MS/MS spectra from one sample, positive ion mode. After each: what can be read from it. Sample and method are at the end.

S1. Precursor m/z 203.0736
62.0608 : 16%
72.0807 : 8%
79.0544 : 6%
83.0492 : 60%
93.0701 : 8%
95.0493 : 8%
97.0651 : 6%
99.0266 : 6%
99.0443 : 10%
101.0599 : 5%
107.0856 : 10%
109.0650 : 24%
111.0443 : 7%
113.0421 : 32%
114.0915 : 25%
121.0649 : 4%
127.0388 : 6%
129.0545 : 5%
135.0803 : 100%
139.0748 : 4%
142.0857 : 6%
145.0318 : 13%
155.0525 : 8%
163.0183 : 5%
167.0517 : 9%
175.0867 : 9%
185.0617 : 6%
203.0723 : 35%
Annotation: By mass alone: 111.0443 C6H7O2+, 109.0650 C7H9O+, 107.0856 C8H11+, 99.0443 C5H7O2+, 97.0651 C6H9O+, 93.0701 C7H9+, 79.0544 C6H7+. Eluted at 2.7 min.

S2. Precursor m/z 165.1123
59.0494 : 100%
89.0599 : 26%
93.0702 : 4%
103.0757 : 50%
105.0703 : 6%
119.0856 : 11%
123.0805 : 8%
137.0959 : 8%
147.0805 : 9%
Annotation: Likely Triethylene glycol monomethyl ether, COCCOCCOCCO (C7H16O4, [M+H]+). Class: Organooxygen compounds. Eluted at 2.8 min.
Possible structures for C7H16O4 [M+H]+ (probability): Triethylene glycol monomethyl ether, COCCOCCOCCO (73%) | something else (27%)
Peak assignments: 103.0757 C5H11O2+ (C2H6O2 lost) | 93.0702 C7H9+ (H8O4 lost) | 89.0599 C4H9O2+ (C3H8O2 lost) | 59.0494 C3H7O+

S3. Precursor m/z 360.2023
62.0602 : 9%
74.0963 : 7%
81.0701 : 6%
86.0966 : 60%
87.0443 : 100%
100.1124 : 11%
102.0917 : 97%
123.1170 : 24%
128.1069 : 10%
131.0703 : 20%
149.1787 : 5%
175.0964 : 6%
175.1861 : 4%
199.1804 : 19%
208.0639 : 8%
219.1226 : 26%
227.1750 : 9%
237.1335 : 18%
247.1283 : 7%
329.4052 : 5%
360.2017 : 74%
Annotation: Likely formula C17H29NO7 ([M+H]+, ion C17H30NO7+). This scan alone may not settle the call. Eluted at 2.8 min.
Possible structures for C17H29NO7 [M+H]+ (probability): CC1(C)CC(OC(=O)CC(CC(=O)O)C(=O)O)CC(C)(C)N1CCO (in silico) (11%) | something else (89%)
Peak assignments: 360.2017 C17H30NO7+ (precursor) | 237.1335 C10H21O6+ | 219.1226 C10H19O5+ | 175.0964 C8H15O4+ | 131.0703 C6H11O3+ | 128.1069 C7H14NO+ | 123.1170 C9H15+ | 102.0917 C5H12NO+ | 100.1124 C6H14N+ | 87.0443 C4H7O2+ | 86.0966 C5H12N+ | 81.0701 C6H9+ | 74.0963 C4H12N+ | 62.0602 C2H8NO+

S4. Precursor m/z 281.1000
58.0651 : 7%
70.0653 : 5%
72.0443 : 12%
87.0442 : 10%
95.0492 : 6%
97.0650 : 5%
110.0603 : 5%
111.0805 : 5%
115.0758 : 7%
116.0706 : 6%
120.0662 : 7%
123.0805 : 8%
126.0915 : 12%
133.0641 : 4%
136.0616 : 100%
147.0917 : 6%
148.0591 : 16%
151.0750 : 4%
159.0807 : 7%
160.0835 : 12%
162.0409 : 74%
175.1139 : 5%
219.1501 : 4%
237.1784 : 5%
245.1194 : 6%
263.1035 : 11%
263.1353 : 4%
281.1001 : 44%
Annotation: Likely formula C10H12N6O4 ([M+H]+, ion C10H13N6O4+). Eluted at 2.8 min.
Possible structures for C10H12N6O4 [M+H]+ (probability): 3-hydroxy-2-(7H-purin-6-ylcarbamoylamino)butanoic acid, CC(O)C(NC(=O)Nc1ncnc2nc[nH]c12)C(=O)O (43%) | something else (57%)
Peak assignments: 281.1001 C10H13N6O4+ (precursor) | 162.0409 C6H4N5O+ | 136.0616 C5H6N5+ | 126.0915 C7H12NO+ | 120.0662 C4H10NO3+ | 116.0706 C5H10NO2+ | 115.0758 C6H11O2+ | 110.0603 C6H8NO+ | 97.0650 C6H9O+ | 95.0492 C6H7O+ | 87.0442 C4H7O2+ | 72.0443 C3H6NO+ | 70.0653 C4H8N+ | 58.0651 C3H8N+

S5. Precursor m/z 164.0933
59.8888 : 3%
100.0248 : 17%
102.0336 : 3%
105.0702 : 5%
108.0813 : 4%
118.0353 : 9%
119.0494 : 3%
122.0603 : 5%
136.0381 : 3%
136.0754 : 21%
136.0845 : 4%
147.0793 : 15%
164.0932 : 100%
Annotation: Composition C7H10N5+; not identified further. This scan alone may not settle the call. Eluted at 2.7 min.

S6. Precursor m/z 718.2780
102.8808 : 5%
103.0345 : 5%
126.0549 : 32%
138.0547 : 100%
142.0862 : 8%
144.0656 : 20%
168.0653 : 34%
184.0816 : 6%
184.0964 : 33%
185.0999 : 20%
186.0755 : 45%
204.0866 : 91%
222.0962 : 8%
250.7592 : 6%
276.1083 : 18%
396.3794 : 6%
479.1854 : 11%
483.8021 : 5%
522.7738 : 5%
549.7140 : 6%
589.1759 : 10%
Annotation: Likely formula C28H47NO20 ([M+H]+, ion C28H48NO20+). Eluted at 2.7 min.
Peak assignments: 589.1759 C25H33O16+ | 276.1083 C11H18NO7+ | 222.0962 C8H16NO6+ | 204.0866 C8H14NO5+ | 186.0755 C8H12NO4+ | 184.0964 C9H14NO3+ | 184.0816 C5H14NO6+ | 168.0653 C8H10NO3+ | 144.0656 C6H10NO3+ | 142.0862 C7H12NO2+ | 138.0547 C7H8NO2+ | 126.0549 C6H8NO2+

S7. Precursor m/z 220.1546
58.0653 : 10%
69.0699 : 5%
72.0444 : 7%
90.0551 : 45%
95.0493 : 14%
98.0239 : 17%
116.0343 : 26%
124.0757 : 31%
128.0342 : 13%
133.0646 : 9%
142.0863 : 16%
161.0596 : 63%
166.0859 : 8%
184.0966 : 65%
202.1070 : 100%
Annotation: Composition C10H22NO4+; not identified further. This scan alone may not settle the call. Much of the strong signal is not assigned to this ion. Eluted at 2.6 min.

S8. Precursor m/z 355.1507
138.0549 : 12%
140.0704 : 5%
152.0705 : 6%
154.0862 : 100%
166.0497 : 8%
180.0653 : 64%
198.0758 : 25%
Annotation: Likely formula C16H22N2O7 ([M+H]+, ion C16H23N2O7+). This scan alone may not settle the call. Eluted at 2.9 min.
Peak assignments: 198.0758 C9H12NO4+ | 180.0653 C9H10NO3+ | 166.0497 C8H8NO3+ | 154.0862 C8H12NO2+ | 152.0705 C8H10NO2+ | 140.0704 C7H10NO2+ | 138.0549 C7H8NO2+

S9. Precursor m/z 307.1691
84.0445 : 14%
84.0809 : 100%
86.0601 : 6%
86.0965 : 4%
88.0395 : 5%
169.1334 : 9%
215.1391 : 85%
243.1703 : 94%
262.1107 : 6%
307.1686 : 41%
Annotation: Tentative formulas, best first: C13H27N2O4S+ 0.74. The first would be C13H26N2O4S as [M+H]+. Under C13H27N2O4S+: main product ions: 262.1107 C11H20NO4S+, 243.1703 C12H23N2O3+, 215.1391 C10H19N2O3+, 169.1334 C9H17N2O+, 88.0395 C3H6NO2+, 86.0965 C5H12N+, 86.0601 C4H8NO+, 84.0809 C5H10N+, 84.0445 C4H6NO+. Eluted at 2.8 min.

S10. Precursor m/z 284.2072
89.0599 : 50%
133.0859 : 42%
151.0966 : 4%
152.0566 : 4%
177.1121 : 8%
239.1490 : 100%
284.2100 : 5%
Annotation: [M+NH4]+ of C12H26O6; best candidate, uncertain: 3,6,9,12,15-Pentaoxaheptadecan-1-ol, CCOCCOCCOCCOCCOCCO. Class: Organooxygen compounds. Eluted at 2.8 min.
Possible structures for C12H26O6 [M+NH4]+ (probability): 3,6,9,12,15-Pentaoxaheptadecan-1-ol, CCOCCOCCOCCOCCOCCO (54%) | something else (46%)
Peak assignments: 284.2100 C12H30NO6+ (precursor) | 239.1490 C10H23O6+ (C2H7N lost) | 151.0966 C6H15O4+ | 133.0859 C6H13O3+ | 89.0599 C4H9O2+

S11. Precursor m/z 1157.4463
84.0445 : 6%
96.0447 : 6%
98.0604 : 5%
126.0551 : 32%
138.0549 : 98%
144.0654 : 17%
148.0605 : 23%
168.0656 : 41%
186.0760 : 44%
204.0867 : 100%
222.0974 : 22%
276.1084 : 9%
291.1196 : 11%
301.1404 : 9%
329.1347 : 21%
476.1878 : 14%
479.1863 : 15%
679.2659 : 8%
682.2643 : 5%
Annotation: By mass alone: 144.0654 C6H10NO3+, 96.0447 C5H6NO+, 84.0445 C4H6NO+. Eluted at 2.8 min.

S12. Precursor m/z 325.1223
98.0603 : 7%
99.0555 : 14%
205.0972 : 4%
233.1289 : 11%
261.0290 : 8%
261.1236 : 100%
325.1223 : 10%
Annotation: Likely formula C15H20N2O4S ([M+H]+, ion C15H21N2O4S+). Class: Carboxylic acids and derivatives. Eluted at 2.7 min.
Peak assignments: 325.1223 C15H21N2O4S+ (precursor) | 261.1236 C14H17N2O3+ (CH4OS lost) | 233.1289 C13H17N2O2+ (C2H4O2S lost) | 205.0972 C11H13N2O2+ | 99.0555 C4H7N2O+ | 98.0603 C5H8NO+

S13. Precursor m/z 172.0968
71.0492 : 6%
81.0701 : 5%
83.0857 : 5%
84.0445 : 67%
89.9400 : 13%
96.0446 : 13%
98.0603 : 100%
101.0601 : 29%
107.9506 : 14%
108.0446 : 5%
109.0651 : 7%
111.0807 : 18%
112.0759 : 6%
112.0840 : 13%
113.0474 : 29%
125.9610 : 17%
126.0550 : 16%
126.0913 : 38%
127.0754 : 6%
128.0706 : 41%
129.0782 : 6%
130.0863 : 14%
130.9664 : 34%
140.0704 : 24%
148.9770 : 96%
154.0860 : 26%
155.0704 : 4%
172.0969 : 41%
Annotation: Ion formula probably C8H14NO3+. Eluted at 2.7 min.
Peak assignments: 172.0969 C8H14NO3+ (precursor) | 155.0704 C8H11O3+ (NH3 lost) | 154.0860 C8H12NO2+ (H2O lost) | 140.0704 C7H10NO2+ (CH4O lost) | 130.0863 C6H12NO2+ (C2H2O lost) | 128.0706 C6H10NO2+ (C2H4O lost) | 127.0754 C7H11O2+ (CH3NO lost) | 126.0913 C7H12NO+ (CH2O2 lost) | 126.0550 C6H8NO2+ (C2H6O lost) | 112.0759 C6H10NO+ (C2H4O2 lost) | 111.0807 C7H11O+ (CH3NO2 lost) | 109.0651 C7H9O+ (CH5NO2 lost) | 108.0446 C6H6NO+ (C2H8O2 lost) | 101.0601 C5H9O2+ (C3H5NO lost) | 98.0603 C5H8NO+ (C3H6O2 lost) | 96.0446 C5H6NO+ (C3H8O2 lost) | 84.0445 C4H6NO+ (C4H8O2 lost) | 83.0857 C6H11+ (C2H3NO3 lost) | 81.0701 C6H9+ (C2H5NO3 lost) | 71.0492 C4H7O+

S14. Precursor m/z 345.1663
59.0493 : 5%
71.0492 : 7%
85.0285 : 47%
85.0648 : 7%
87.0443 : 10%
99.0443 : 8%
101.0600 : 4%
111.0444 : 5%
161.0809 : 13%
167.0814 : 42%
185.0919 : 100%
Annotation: By mass alone: 111.0444 C6H7O2+, 99.0443 C5H7O2+, 87.0443 C4H7O2+, 85.0285 C4H5O2+. Tentative formulas, best first: C15H25N2O7+ 0.27. Eluted at 2.7 min.

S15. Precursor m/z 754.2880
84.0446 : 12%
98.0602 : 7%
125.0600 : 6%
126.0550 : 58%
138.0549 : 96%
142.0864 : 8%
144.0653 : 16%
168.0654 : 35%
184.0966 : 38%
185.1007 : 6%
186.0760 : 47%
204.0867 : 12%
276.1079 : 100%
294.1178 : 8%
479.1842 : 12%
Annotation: [M+H-H2O]+ of C30H49N3O20; a weak lead is CC(=O)NC1C(OC2C(CO)OC(O)C(NC(C)=O)C2OC(C)C(=O)O)OC(CO)C(OC2OC(CO)C(O)C(OC(C)C(=O)O)C2NC(C)=O)C1O or something close to it. Class: Organooxygen compounds. Eluted at 2.7 min.
Possible structures for C30H49N3O20 [M+H-H2O]+ (probability): CC(=O)NC1C(OC2C(CO)OC(O)C(NC(C)=O)C2OC(C)C(=O)O)OC(CO)C(OC2OC(CO)C(O)C(OC(C)C(=O)O)C2NC(C)=O)C1O (23%) | something else (77%)
Peak assignments: 294.1178 C11H20NO8+ | 276.1079 C11H18NO7+ | 204.0867 C8H14NO5+ | 186.0760 C8H12NO4+ | 184.0966 C9H14NO3+ | 168.0654 C8H10NO3+ | 144.0653 C6H10NO3+ | 142.0864 C7H12NO2+ | 138.0549 C7H8NO2+ | 126.0550 C6H8NO2+ | 125.0600 C7H9O2+ | 98.0602 C5H8NO+ | 84.0446 C4H6NO+

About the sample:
Organism listed for the study: Cyanobacteria
Instrument: Q Exactive
Study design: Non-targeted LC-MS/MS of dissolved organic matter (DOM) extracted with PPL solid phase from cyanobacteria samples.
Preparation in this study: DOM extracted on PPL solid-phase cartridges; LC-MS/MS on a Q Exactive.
Extract: PPL solid phase extraction
Material: dissolved organic matter PPL extract
Study: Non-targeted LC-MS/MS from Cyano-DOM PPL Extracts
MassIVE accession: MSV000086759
